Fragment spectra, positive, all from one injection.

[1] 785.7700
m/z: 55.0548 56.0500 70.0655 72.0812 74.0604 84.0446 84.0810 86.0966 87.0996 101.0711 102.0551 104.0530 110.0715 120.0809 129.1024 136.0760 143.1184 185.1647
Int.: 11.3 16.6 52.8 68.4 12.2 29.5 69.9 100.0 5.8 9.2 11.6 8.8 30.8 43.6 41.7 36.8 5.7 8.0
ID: Low-mass fragments fit 143.1184 C7H15N2O+, 136.0760 C8H10NO+, 129.1024 C6H13N2O+, 120.0809 C8H10N+, 110.0715 C5H8N3+, 102.0551 C4H8NO2+, 101.0711 C4H9N2O+, 86.0966 C5H12N+, 84.0810 C5H10N+, 84.0446 C4H6NO+, 74.0604 C3H8NO+, 72.0812 C4H10N+, 70.0655 C4H8N+, 56.0500 C3H6N+, 55.0548 C4H7+. Retention time: 288 s.

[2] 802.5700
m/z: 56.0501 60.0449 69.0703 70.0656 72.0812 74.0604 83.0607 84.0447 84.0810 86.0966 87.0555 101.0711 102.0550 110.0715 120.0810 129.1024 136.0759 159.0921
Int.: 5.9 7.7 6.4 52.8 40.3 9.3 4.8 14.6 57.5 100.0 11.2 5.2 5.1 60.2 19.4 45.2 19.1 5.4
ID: Low-mass fragments fit 159.0921 C10H11N2+, 136.0759 C8H10NO+, 129.1024 C6H13N2O+, 120.0810 C8H10N+, 110.0715 C5H8N3+, 102.0550 C4H8NO2+, 101.0711 C4H9N2O+, 87.0555 C3H7N2O+, 86.0966 C5H12N+, 84.0810 C5H10N+, 84.0447 C4H6NO+, 74.0604 C3H8NO+, 72.0812 C4H10N+, 70.0656 C4H8N+, 69.0703 C5H9+, 60.0449 C2H6NO+, 56.0501 C3H6N+. Retention time: 257 s.

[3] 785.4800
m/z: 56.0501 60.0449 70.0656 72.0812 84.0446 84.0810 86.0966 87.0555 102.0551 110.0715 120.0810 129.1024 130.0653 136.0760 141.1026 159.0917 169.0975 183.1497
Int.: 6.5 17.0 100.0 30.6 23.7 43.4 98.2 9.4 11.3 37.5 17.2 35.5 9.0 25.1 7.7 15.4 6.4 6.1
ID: Low-mass fragments fit 169.0975 C8H13N2O2+, 159.0917 C10H11N2+, 141.1026 C7H13N2O+, 136.0760 C8H10NO+, 130.0653 C9H8N+, 129.1024 C6H13N2O+, 120.0810 C8H10N+, 110.0715 C5H8N3+, 102.0551 C4H8NO2+, 87.0555 C3H7N2O+, 86.0966 C5H12N+, 84.0810 C5H10N+, 84.0446 C4H6NO+, 72.0812 C4H10N+, 70.0656 C4H8N+, 60.0449 C2H6NO+, 56.0501 C3H6N+. Retention time: 265 s.

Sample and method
Organism or sample type: Mus musculus
MS platform: Q Exactive
Preparation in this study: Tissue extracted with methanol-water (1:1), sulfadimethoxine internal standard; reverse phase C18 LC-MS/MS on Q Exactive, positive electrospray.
Run details: method: reverse phase C18, positive ESI, Q Exactive; extract: methanol-water (1:1); material: colon
Dataset: ABX 3D Mouse Plates 1-16
